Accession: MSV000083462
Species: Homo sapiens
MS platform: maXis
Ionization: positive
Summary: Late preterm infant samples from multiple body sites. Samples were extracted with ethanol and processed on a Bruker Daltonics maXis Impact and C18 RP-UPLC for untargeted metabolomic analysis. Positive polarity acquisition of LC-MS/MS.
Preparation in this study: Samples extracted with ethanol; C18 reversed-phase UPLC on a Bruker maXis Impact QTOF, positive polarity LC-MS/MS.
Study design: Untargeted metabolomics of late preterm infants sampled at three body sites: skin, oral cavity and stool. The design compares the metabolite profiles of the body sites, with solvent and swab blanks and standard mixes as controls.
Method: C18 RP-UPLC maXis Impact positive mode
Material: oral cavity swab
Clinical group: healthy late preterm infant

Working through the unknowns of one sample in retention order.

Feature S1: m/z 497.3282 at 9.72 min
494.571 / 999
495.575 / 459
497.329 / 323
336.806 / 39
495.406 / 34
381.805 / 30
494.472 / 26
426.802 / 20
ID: Composition C29H46NaO5+; not identified further. Another ion of the same compound would help confirm this. Some main peaks are unassigned, so the spectrum may be mixed.

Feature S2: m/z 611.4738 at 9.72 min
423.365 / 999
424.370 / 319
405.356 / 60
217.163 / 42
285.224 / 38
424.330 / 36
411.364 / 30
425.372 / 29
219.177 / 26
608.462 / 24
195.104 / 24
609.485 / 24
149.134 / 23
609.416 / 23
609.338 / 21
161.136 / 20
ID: C39H63O5+; most likely C39H62O5 as [M+H]+. No structure assigned. Class: Prenol lipids. Confidence 0.87.

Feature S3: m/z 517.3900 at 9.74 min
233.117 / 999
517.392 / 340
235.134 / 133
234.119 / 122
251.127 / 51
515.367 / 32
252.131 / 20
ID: Tentative composition C30H54NaO5+. Another ion of the same compound would help confirm this. Confidence 0.73.

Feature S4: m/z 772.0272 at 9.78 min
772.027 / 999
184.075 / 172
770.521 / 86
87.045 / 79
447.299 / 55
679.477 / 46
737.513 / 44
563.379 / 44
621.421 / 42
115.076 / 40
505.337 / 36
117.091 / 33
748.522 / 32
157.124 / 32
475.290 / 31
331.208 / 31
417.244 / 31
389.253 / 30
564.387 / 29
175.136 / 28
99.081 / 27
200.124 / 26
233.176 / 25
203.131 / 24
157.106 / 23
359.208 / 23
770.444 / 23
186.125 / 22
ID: Fragments with one fitting formula: 87.045 C4H7O2+. No formula scored well. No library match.

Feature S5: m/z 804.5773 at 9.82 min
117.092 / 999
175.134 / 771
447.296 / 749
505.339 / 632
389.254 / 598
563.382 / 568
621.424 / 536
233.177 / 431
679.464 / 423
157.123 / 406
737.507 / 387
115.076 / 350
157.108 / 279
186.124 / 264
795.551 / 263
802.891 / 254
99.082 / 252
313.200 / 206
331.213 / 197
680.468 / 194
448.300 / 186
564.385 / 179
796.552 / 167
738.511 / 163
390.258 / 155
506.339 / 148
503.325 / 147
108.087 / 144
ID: No formula scored well. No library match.

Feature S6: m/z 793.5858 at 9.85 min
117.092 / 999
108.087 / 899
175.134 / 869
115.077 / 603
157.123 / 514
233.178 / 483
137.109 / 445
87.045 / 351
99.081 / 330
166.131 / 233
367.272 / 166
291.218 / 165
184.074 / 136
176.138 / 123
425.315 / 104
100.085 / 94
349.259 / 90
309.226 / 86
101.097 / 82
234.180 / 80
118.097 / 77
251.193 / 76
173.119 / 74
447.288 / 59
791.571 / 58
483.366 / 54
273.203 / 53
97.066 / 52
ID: Fragments with one fitting formula: 137.109 C8H13N2+, 87.045 C4H7O2+. No formula scored well. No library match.

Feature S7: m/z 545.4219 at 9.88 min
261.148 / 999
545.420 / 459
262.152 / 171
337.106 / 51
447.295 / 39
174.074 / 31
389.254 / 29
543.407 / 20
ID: C32H58NaO5+; most likely C32H58O5 as [M+Na]+. No structure assigned. Confidence 0.87.
Chance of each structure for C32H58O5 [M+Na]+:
- 0.04 CCCCCCCCCCCCCCCCCC(=O)OC1CCC(C)C23OC(C)C(CC(O)C12C)C3O (in silico)
- 0.03 CCCCCCCCCCCCCCCCCC(=O)OC1CCC(O)C2CC(=O)OC(C)CCCCC12 (in silico)
- 0.03 CCCCCCCCCCCCCCCCCOC1OC2OC3(C)CCC4C(C)CCC(C1C)C24OO3 (in silico)
- 0.90 something else

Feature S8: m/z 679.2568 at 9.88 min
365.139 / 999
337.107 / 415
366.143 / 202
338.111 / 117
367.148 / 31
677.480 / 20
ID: Formula candidates: C33H43O15+ (score 0.14, explains 92%); C28H43N2O17+ (score 0.08, explains 92%). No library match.
